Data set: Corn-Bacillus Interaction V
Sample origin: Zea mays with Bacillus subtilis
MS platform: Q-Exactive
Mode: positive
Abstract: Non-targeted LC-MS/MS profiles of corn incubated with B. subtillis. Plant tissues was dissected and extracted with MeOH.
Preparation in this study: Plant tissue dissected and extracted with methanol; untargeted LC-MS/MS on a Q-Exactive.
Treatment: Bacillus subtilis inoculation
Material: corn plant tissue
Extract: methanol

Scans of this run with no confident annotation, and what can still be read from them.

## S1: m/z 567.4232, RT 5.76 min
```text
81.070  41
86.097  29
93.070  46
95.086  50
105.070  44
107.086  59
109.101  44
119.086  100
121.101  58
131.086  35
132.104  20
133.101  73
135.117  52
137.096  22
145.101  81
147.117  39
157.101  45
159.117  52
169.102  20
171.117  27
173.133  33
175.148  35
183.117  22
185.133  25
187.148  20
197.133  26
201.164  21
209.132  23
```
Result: Low-mass fragments fit 173.133 C13H17+, 171.117 C13H15+, 169.102 C13H13+, 159.117 C12H15+, 157.101 C12H13+, 147.117 C11H15+, 145.101 C11H13+, 137.096 C9H13O+, 135.117 C10H15+, 133.101 C10H13+, 131.086 C10H11+, 121.101 C9H13+, 119.086 C9H11+, 109.101 C8H13+, 107.086 C8H11+, 105.070 C8H9+, 95.086 C7H11+, 93.070 C7H9+, 86.097 C5H12N+, 81.070 C6H9+.

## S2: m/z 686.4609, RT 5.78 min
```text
79.054  7 "C6H7+"
81.070  46 "C6H9+"
83.086  20 "C6H11+"
85.101  14 "C6H13+"
93.070  12 "C7H9+"
95.086  56 "C7H11+"
97.101  11 "C7H13+"
107.049  7 "C7H7O+"
107.086  9 "C8H11+"
109.101  28 "C8H13+"
113.000  8
121.101  9 "C9H13+"
123.117  14 "C9H15+"
134.982  44
169.026  14
219.175  7 "C15H23O+"
239.237  7 "C16H31O+"
263.237  6 "C18H31O+"
279.122  43 "C15H19O5+"
280.126  8
313.274  7 "C19H37O3+"
337.273  8 "C21H37O3+"
338.277  8
445.186  19 "C24H29O8+"
573.486  16
574.489  13
575.503  100
576.507  28
```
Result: C40H64NO8+; most likely C40H60O8 as [M+NH4]+. No structure assigned. Likely class: Benzene and substituted derivatives. A better scan would help confirm this.
Candidates for C40H60O8 [M+NH4]+, with the chance of each: 0.15 CC(C)(C)c1cc(CCC(=O)OCC2(COC(=O)CCc3cc(C(C)(C)C)c(O)c(C(C)(C)C)c3)COCOC2)cc(C(C)(C)C)c1O (in silico); 0.04 CC(COC=O)(COC(=O)CCc1cc(C(C)(C)C)c(O)c(C(C)(C)C)c1)COC(=O)CCc1cc(C(C)(C)C)c(O)c(C(C)(C)C)c1; 0.81 something else

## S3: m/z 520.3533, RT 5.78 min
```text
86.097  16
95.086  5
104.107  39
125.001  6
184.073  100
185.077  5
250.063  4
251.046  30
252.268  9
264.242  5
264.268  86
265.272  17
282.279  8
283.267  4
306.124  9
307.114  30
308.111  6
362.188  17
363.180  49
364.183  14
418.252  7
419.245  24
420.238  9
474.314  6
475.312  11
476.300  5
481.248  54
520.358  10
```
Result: Low-mass fragments fit 104.107 C5H14NO+, 95.086 C7H11+, 86.097 C5H12N+.

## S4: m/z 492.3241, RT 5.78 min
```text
251.047  60 "C12H12O4P+"
252.050  9
283.263  5
307.109  69 "C16H20O4P+ loss of C12H27N"
308.112  14
363.172  100 "C20H28O4P+ loss of C8H19N"
364.175  25
365.178  2
419.235  34 "C24H36O4P+ loss of C4H11N"
420.238  11
475.297  11 "C28H44O4P+ loss of NH3"
476.300  4
```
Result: Tentatively bis(2,4-ditert-butylphenyl) hydrogen phosphate, CC(C)(C)c1ccc(OP(=O)(O)Oc2ccc(C(C)(C)C)cc2C(C)(C)C)c(C(C)(C)C)c1 (C28H43O4P, [M+NH4]+). Likely class: Organic phosphoric acids and derivatives.
Candidates for C28H43O4P [M+NH4]+, with the chance of each: 0.64 bis(2,4-ditert-butylphenyl) hydrogen phosphate, CC(C)(C)c1ccc(OP(=O)(O)Oc2ccc(C(C)(C)C)cc2C(C)(C)C)c(C(C)(C)C)c1; 0.04 bis(2,6-ditert-butylphenyl) hydrogen phosphate, CC(C)(C)c1cccc(C(C)(C)C)c1OP(=O)(O)Oc1c(C(C)(C)C)cccc1C(C)(C)C; 0.03 bis(3,5-ditert-butylphenyl) hydrogen phosphate, CC(C)(C)c1cc(OP(=O)(O)Oc2cc(C(C)(C)C)cc(C(C)(C)C)c2)cc(C(C)(C)C)c1; 0.29 something else

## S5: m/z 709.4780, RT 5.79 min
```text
81.070  12 "C6H9+"
83.086  4
85.101  3
93.070  3
95.086  13 "C7H11+"
97.101  2
109.101  6 "C8H13+"
121.101  2
123.117  3
134.982  100 "CH5NaO4P+"
439.203  3
453.238  4 "C22H39NaO6P+"
495.266  6
496.269  4
551.330  3
552.331  3
575.503  18
576.507  9
597.486  77
598.489  40
599.499  13 "C37H68NaO4+ loss of CH3O4P"
607.390  3
608.394  3
663.453  2
664.458  2
709.478  29 "C38H71NaO8P+ precursor"
```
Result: C38H71NaO8P+; most likely C38H71O8P as [M+Na]+. No structure assigned. Likely class: Glycerophospholipids.
Candidates for C38H71O8P [M+Na]+, with the chance of each: 0.30 CCCCCC=CCC=CCCCCCCCC(=O)OC(COC(=O)CCCCCCCCCCCCCCC)COP(=O)(O)OC; 0.05 CCCC=CCC=CCCCCCCCC(=O)OC(COC(=O)CCCCCCCCCCCCCCCCC)COP(=O)(O)OC; 0.05 CCCCCCC=CCC=CCCCCCCCC(=O)OC(COC(=O)CCCCCCCCCCCCCC)COP(=O)(O)OC; 0.04 CCCCC=CCCCCCCCC(=O)OCC(COP(=O)(O)OC)OC(=O)CCCCCCCCCC=CCCCCCCCC; 0.03 CCCCC=CCC=CCCCCCCCC(=O)OC(COC(=O)CCCCCCCCCCCCCCCC)COP(=O)(O)OC; 0.53 something else

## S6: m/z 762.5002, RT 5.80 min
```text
81.070  20 "C6H9+"
83.086  7 "C6H11+"
86.097  11 "C5H12N+"
95.085  18 "C7H11+"
100.112  11 "C6H14N+"
101.071  57
109.101  9 "C8H13+"
120.966  71
134.982  18 "CH5NaO4P+"
164.008  27 "C2H8NNaO4P+"
184.073  100
185.077  27
186.078  15
306.279  10 "C20H36NO+"
328.261  9 "C20H35NNaO+"
335.219  19 "C18H32NaO4+"
337.273  24
359.257  8
367.209  8
426.238  38 "C20H38NNaO5P+"
427.242  10
450.298  29
451.302  11
457.232  49 "C21H39NaO7P+"
458.236  15
575.503  22
621.487  9
651.471  15
```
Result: Tentative composition C41H74NNaO8P+. A better scan would help confirm this.

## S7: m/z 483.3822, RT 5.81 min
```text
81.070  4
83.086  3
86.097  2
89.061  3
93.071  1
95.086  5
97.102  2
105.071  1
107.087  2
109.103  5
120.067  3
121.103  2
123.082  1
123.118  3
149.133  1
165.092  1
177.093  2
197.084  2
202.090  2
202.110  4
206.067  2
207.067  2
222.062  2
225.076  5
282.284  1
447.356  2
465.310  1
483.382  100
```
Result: Low-mass fragments fit 149.133 C11H17+, 105.071 C8H9+, 97.102 C7H13+, 95.086 C7H11+, 93.071 C7H9+, 89.061 C4H9O2+, 83.086 C6H11+, 81.070 C6H9+.

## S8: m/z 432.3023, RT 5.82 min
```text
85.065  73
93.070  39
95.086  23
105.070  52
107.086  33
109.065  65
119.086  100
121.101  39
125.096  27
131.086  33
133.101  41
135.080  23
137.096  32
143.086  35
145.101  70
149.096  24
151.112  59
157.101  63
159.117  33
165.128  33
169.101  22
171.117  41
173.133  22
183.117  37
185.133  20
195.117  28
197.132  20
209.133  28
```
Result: Low-mass fragments fit 173.133 C13H17+, 171.117 C13H15+, 169.101 C13H13+, 165.128 C11H17O+, 159.117 C12H15+, 157.101 C12H13+, 145.101 C11H13+, 143.086 C11H11+, 133.101 C10H13+, 131.086 C10H11+, 121.101 C9H13+, 119.086 C9H11+, 107.086 C8H11+, 105.070 C8H9+, 95.086 C7H11+, 93.070 C7H9+, 85.065 C5H9O+. Tentative formulas, best first: C26H43NO2P+ (score 0.12, explains 100%).

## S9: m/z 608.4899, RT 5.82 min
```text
79.054  11 "C6H7+"
81.070  30 "C6H9+"
83.086  10 "C6H11+"
91.055  13 "C7H7+"
93.070  21 "C7H9+"
95.086  28 "C7H11+"
97.101  9 "C7H13+"
105.070  19 "C8H9+"
107.086  27 "C8H11+"
109.101  19 "C8H13+"
119.086  20 "C9H11+"
121.101  18 "C9H13+"
131.086  10 "C10H11+"
133.101  24 "C10H13+"
135.117  13 "C10H15+"
145.101  12 "C11H13+"
147.117  24 "C11H15+"
149.133  9 "C11H17+"
159.117  13 "C12H15+"
161.133  10 "C12H17+"
173.135  9
189.112  9 "C9H17O4+"
257.189  11 "C18H25O+"
275.200  100 "C18H27O2+"
276.204  23
277.216  23 "C18H29O2+"
293.210  13 "C18H29O3+"
295.227  9 "C18H31O3+"
```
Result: Tentative composition C36H66NO6+.

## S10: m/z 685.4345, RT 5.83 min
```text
79.054  4 "C6H7+"
81.070  20 "C6H9+"
83.086  8 "C6H11+"
85.101  7 "C6H13+"
91.054  2 "C7H7+"
93.070  5 "C7H9+"
95.086  22 "C7H11+"
97.101  5 "C7H13+"
107.086  5 "C8H11+"
109.101  11 "C8H13+"
113.000  2
119.086  3 "C9H11+"
121.101  4 "C9H13+"
123.117  5 "C9H15+"
133.103  3
134.982  14 "CH5NaO4P+"
135.117  3 "C10H15+"
147.117  2 "C11H15+"
169.026  6
279.123  3
313.273  3
337.273  2
447.347  2
551.503  3
573.487  8
574.489  4
575.504  44
685.436  100 "C42H63NaO4P+ precursor"
```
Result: Ion formula C42H63NaO4P+; adduct and structure open. Likely class: Organic phosphoric acids and derivatives. Another ion of the same compound would help confirm this.

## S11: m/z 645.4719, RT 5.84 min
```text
75.045  16 "C3H7O2+"
81.070  35 "C6H9+"
87.045  15 "C4H7O2+"
89.060  61
93.071  18 "C7H9+"
95.086  28 "C7H11+"
105.070  26 "C8H9+"
107.087  15
109.101  29 "C8H13+"
119.086  26 "C9H11+"
121.103  17
133.086  28
133.103  18
149.098  14
163.114  19
173.135  15
175.151  14
179.109  17
181.125  21
225.112  45 "C12H17O4+"
241.111  21
280.159  16
319.231  18
349.235  55 "C19H34NaO4+"
447.356  14
474.293  16
586.422  14 "C34H59NaO6+•"
645.468  100 "C37H66NaO7+ precursor"
```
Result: C37H66NaO7+; most likely C37H66O7 as [M+Na]+. No structure assigned. A better scan would help confirm this.

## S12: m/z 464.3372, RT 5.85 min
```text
81.071  7 "C6H9+"
83.086  8 "C6H11+"
85.102  7 "C6H13+"
89.060  35
95.087  22 "C7H11+"
97.102  7 "C7H13+"
107.087  8
109.102  16 "C8H13+"
111.118  6 "C8H15+"
121.102  8
123.118  7 "C9H15+"
131.087  7
133.087  24
137.134  6
149.098  25
165.093  11
190.125  23
191.107  35 "C12H15O2+"
232.134  34 "C14H18NO2+"
239.152  10 "C13H21NO3+•"
250.144  100 "C14H20NO3+"
251.149  9
278.143  21
283.262  45 "C18H35O2+ loss of C9H11NO3"
284.270  8
306.212  21
352.215  7
464.339  78 "C27H46NO5+ precursor"
```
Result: Tentative composition C27H46NO5+. A better scan would help confirm this.

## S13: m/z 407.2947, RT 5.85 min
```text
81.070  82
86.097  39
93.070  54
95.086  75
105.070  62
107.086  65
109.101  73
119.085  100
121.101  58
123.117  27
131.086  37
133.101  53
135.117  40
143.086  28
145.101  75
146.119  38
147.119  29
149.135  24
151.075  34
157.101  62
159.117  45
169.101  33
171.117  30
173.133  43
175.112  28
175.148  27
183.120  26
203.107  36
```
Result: Low-mass fragments fit 173.133 C13H17+, 171.117 C13H15+, 169.101 C13H13+, 159.117 C12H15+, 157.101 C12H13+, 145.101 C11H13+, 143.086 C11H11+, 135.117 C10H15+, 133.101 C10H13+, 131.086 C10H11+, 123.117 C9H15+, 121.101 C9H13+, 119.085 C9H11+, 109.101 C8H13+, 107.086 C8H11+, 105.070 C8H9+, 95.086 C7H11+, 93.070 C7H9+, 86.097 C5H12N+, 81.070 C6H9+.

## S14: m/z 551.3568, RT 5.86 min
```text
79.055  8 "C6H7+"
81.070  52 "C6H9+"
83.086  34 "C6H11+"
85.101  24 "C6H13+"
93.071  14 "C7H9+"
95.086  72 "C7H11+"
97.101  19 "C7H13+"
107.087  11
109.101  35 "C8H13+"
119.086  7 "C9H11+"
121.101  19 "C9H13+"
123.117  21 "C9H15+"
133.103  11
135.119  15
137.134  10
139.077  13
167.071  21 "C9H11O3+"
185.081  35 "C9H13O4+"
234.112  19
252.128  17
255.163  11
268.301  25
327.083  11
337.280  11
383.147  10
491.342  9
517.399  11
551.355  100 "C29H52NaO8+ precursor"
```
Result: C29H52NaO8+; most likely C29H52O8 as [M+Na]+. No structure assigned. A better scan would help confirm this.

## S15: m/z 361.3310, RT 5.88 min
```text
83.086  9 "C6H11+"
85.101  100 "C6H13+"
94.871  6
95.086  10 "C7H11+"
97.102  5 "C7H13+"
107.086  14 "C8H11+"
149.025  8
332.296  25
```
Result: Tentative composition C21H45O4+.
Candidates for C21H44O4 [M+H]+, with the chance of each: 0.17 1-O-(2R-hydroxy-octadecyl)-glycerol, CCCCCCCCCCCCCCCCC(O)COCC(O)CO; 0.04 3-(1-hydroxyoctadecan-2-yloxy)propane-1,2-diol, CCCCCCCCCCCCCCCCC(CO)OCC(O)CO; 0.04 1,9-dihexoxynonane-1,9-diol, CCCCCCOC(O)CCCCCCCC(O)OCCCCCC; 0.75 something else

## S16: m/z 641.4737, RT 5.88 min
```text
171.117  2
188.143  4
189.128  7 "C13H17O+"
190.159  5 "C13H20N+"
207.138  10 "C13H19O2+"
216.138  15 "C14H18NO+"
217.122  5 "C14H17O2+"
217.142  2
218.154  3
234.149  34 "C14H20NO2+"
235.133  11 "C14H19O3+"
235.153  5
236.135  2
244.133  9 "C15H18NO2+"
253.143  8 "C14H21O4+"
262.143  17 "C15H20NO3+"
263.148  3
280.154  100 "C15H22NO4+"
281.134  4
281.161  15 "C15H23NO4+•"
298.164  43 "C15H24NO5+"
299.168  8
340.176  4 "C17H26NO6+"
410.290  6 "C23H40NO5+"
411.295  2
447.347  3
477.318  2
```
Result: Tentative composition C35H65N2O8+.

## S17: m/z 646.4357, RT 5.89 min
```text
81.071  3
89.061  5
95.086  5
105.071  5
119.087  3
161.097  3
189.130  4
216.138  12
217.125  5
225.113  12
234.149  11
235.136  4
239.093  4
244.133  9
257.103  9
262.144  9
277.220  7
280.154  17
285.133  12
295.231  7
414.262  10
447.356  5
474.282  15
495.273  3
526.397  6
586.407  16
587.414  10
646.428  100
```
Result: Low-mass fragments fit 119.087 C9H11+, 105.071 C8H9+, 95.086 C7H11+, 89.061 C4H9O2+, 81.071 C6H9+.

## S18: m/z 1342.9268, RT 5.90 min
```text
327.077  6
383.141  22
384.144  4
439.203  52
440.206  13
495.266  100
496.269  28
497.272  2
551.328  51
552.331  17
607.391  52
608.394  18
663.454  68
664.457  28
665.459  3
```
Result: Tentative composition C84H130NO8P2+. Another ion of the same compound would help confirm this. Much of the strong signal is not assigned to this ion.

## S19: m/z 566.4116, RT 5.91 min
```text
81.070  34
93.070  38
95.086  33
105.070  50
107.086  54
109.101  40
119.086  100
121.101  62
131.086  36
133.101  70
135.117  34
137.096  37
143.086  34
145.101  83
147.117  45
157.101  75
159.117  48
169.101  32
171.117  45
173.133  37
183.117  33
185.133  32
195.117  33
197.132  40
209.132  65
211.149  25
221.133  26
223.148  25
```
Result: Low-mass fragments fit 173.133 C13H17+, 171.117 C13H15+, 169.101 C13H13+, 159.117 C12H15+, 157.101 C12H13+, 147.117 C11H15+, 145.101 C11H13+, 143.086 C11H11+, 135.117 C10H15+, 133.101 C10H13+, 131.086 C10H11+, 121.101 C9H13+, 119.086 C9H11+, 109.101 C8H13+, 107.086 C8H11+, 105.070 C8H9+, 95.086 C7H11+, 93.070 C7H9+, 81.070 C6H9+.
